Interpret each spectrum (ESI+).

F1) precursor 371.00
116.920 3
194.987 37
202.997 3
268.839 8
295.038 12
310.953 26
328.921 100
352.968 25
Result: Likely inorganic or metal-containing ion. Retention 53.9 min.

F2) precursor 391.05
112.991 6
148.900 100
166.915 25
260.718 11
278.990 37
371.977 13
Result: Likely inorganic or metal-containing ion. Retention 54.0 min.

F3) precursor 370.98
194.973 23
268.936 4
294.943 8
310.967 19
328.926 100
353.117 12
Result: Likely inorganic or metal-containing ion. Retention 54.0 min.

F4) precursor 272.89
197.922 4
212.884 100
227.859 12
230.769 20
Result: Likely inorganic or metal-containing ion. Retention 54.7 min.

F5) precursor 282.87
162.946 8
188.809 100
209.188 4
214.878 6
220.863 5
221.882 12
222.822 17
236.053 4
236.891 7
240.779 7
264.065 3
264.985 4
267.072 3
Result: Likely inorganic or metal-containing ion. Retention 55.0 min.

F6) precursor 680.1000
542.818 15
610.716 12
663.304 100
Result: Likely inorganic or metal-containing ion. Retention 55.0 min.

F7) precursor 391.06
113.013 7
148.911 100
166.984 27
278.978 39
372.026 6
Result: Likely inorganic or metal-containing ion. Retention 56.4 min.

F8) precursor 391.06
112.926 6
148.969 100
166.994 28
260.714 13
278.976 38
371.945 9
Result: Likely inorganic or metal-containing ion. Retention 57.5 min.

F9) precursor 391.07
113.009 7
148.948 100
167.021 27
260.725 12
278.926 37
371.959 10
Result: Likely inorganic or metal-containing ion. Retention 57.9 min.

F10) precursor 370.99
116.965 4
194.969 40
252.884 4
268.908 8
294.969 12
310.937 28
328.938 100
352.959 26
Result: Likely inorganic or metal-containing ion. Retention 59.8 min.

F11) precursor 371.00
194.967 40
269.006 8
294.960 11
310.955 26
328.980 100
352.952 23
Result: Likely inorganic or metal-containing ion. Retention 60.0 min.

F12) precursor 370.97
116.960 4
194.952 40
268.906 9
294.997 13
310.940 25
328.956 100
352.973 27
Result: Likely inorganic or metal-containing ion. Retention 60.2 min.

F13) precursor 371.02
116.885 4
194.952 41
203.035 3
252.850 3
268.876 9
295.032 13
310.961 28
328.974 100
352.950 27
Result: Likely inorganic or metal-containing ion. Retention 60.3 min.

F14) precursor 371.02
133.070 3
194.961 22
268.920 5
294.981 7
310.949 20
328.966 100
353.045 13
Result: Likely inorganic or metal-containing ion. Retention 60.5 min.

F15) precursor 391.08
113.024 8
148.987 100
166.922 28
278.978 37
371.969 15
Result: Likely inorganic or metal-containing ion. Retention 60.7 min.

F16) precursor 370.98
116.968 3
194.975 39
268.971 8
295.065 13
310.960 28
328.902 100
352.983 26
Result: Likely inorganic or metal-containing ion. Retention 60.8 min.

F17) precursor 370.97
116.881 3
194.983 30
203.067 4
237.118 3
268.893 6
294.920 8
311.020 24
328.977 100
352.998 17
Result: Likely inorganic or metal-containing ion. Retention 61.2 min.

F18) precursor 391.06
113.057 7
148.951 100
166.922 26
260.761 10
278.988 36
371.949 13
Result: Likely inorganic or metal-containing ion. Retention 61.4 min.

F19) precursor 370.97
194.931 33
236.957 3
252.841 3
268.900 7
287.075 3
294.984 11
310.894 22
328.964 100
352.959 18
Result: Likely inorganic or metal-containing ion. Retention 61.7 min.

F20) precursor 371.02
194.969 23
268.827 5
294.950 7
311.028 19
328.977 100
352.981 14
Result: Likely inorganic or metal-containing ion. Retention 61.7 min.

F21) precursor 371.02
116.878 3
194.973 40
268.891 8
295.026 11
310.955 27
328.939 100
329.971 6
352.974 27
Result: Likely inorganic or metal-containing ion. Retention 61.9 min.

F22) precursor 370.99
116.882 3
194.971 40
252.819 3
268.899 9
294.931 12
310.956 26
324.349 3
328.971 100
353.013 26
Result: Likely inorganic or metal-containing ion. Retention 62.3 min.

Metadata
Source given for the study: Uncultured marine microbial community
Instrument: LTQ
Method: positive ionization, LTQ
Extract: intact polar lipids
Material: marine particulate organic matter
Setting: water column depth 140 m
Study: Intact Polar Lipids from Marine Particulate Org Surface
